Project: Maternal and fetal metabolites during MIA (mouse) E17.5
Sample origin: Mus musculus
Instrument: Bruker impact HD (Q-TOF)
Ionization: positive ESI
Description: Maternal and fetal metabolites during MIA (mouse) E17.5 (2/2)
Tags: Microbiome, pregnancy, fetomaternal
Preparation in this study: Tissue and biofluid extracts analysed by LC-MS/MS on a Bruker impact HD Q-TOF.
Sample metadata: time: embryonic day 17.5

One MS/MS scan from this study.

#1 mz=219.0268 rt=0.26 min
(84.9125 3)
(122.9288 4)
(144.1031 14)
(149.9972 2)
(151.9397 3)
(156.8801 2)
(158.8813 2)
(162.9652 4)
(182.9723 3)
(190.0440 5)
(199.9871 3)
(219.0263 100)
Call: Reads as inorganic or metal-containing ion.
